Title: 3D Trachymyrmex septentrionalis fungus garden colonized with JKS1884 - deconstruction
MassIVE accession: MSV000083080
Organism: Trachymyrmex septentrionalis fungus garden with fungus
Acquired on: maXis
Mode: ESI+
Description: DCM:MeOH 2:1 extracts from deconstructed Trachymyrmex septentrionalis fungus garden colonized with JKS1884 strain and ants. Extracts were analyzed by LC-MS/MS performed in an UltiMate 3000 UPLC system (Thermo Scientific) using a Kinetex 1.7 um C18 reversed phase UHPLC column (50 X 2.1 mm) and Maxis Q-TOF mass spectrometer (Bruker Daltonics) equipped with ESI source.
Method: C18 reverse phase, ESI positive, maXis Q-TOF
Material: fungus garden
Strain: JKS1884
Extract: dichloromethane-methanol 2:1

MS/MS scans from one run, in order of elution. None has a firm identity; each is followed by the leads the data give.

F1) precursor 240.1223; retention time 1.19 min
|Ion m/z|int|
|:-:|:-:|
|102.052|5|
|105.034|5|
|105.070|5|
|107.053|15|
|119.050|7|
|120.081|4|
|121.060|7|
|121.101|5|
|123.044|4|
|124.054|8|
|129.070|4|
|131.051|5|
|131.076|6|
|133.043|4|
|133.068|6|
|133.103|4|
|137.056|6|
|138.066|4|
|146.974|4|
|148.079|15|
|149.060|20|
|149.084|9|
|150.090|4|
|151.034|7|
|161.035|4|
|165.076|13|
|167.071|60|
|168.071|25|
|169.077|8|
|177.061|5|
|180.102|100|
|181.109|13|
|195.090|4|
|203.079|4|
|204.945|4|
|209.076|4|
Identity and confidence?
Ion C12H18NO4+, likely [M+H]+ of C12H17NO4; structure open. Estimated probability 0.80.
Fragment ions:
- m/z 105.034 C7H5O+
- m/z 105.070 C8H9+
- m/z 120.081 C8H10N+
- m/z 121.101 C9H13+
- m/z 123.044 C7H7O2+
- m/z 149.060 C9H9O2+ (C3H9NO2 lost)
- m/z 167.071 C9H11O3+ (C3H7NO lost)
- m/z 180.102 C10H14NO2+ (C2H4O2 lost)
- m/z 181.109 C10H15NO2+•

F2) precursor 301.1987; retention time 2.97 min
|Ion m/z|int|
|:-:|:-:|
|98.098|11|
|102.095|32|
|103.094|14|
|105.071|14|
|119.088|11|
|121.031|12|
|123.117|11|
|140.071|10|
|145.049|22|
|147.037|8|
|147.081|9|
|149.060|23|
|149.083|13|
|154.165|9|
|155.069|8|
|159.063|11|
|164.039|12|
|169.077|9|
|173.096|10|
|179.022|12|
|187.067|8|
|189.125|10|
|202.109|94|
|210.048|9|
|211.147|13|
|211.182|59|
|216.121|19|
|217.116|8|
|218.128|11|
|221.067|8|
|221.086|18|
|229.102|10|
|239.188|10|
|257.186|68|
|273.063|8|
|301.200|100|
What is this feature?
Small ions: 123.117 C9H15+, 105.071 C8H9+.

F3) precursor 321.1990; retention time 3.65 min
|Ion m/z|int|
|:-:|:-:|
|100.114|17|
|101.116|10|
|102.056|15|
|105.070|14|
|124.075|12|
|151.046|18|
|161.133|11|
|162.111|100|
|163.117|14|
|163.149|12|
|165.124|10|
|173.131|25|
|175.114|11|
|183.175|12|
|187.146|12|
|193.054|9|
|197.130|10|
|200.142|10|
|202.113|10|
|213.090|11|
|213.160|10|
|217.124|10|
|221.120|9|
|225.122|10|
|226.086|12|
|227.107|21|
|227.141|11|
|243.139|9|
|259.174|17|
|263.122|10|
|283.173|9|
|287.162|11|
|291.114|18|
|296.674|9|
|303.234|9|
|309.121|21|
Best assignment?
Small ions: 163.149 C12H19+, 161.133 C12H17+, 105.070 C8H9+.

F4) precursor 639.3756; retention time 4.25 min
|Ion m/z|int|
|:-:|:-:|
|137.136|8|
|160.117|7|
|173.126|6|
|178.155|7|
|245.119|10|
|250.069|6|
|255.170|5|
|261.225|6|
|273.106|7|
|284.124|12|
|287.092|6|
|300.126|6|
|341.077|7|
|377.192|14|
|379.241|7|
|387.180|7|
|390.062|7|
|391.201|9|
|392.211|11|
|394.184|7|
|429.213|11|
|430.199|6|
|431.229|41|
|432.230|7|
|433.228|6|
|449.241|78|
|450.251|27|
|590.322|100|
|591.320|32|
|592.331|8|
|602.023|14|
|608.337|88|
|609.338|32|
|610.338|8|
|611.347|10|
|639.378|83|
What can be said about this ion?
Precursor loses C2H4 to 611.347, CH5N to 608.337.

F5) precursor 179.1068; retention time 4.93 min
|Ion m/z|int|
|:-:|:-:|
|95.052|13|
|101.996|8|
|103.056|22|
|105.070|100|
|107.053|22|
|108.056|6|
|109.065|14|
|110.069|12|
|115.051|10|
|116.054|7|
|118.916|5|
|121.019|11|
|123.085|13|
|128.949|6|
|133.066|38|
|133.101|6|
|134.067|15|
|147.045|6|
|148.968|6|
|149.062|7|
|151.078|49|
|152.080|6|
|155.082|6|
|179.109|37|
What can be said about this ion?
Best ion formula, uncertain: C11H15O2+. May be an in-source fragment.

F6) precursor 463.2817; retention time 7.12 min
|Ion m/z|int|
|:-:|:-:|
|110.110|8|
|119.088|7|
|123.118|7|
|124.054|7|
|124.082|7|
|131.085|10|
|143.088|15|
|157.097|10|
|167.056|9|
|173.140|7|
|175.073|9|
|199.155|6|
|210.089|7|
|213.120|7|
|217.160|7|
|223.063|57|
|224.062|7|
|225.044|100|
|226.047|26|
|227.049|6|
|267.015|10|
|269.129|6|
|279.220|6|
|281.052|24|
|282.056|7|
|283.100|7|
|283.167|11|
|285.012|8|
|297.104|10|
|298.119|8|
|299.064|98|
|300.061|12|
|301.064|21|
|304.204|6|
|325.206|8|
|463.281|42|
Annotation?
Small ions: 131.085 C10H11+, 123.118 C9H15+.

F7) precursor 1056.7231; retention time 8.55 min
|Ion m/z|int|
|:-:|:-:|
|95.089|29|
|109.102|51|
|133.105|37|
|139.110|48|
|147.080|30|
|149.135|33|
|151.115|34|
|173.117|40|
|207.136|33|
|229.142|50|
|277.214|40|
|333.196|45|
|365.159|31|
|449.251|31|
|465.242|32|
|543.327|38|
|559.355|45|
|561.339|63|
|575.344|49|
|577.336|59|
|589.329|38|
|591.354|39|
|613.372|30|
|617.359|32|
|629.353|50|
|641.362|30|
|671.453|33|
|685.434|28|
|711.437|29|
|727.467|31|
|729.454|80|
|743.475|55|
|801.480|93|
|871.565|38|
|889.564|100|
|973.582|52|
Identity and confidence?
Small ions: 109.102 C8H13+.

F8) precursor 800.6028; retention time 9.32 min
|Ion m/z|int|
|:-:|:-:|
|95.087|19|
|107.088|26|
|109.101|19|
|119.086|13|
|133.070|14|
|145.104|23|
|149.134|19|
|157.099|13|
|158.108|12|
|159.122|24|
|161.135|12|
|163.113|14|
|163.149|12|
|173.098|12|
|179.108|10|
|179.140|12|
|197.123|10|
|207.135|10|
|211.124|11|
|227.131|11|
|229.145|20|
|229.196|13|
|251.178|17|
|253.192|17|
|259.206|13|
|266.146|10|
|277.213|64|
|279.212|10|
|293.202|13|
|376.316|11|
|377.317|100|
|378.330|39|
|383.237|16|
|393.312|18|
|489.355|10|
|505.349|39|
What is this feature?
Small ions: 163.149 C12H19+, 149.134 C11H17+, 119.086 C9H11+, 109.101 C8H13+.

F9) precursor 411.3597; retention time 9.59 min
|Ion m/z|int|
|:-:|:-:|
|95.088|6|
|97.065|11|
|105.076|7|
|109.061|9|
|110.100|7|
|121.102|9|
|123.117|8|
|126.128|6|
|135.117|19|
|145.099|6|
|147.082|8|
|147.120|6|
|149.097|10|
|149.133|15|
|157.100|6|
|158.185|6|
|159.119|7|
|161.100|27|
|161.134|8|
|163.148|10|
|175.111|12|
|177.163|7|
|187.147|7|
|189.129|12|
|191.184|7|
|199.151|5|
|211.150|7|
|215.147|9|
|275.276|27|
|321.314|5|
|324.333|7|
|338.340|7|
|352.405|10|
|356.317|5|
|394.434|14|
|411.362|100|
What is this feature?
The ion is C29H47O+. This scan alone may not settle the call.
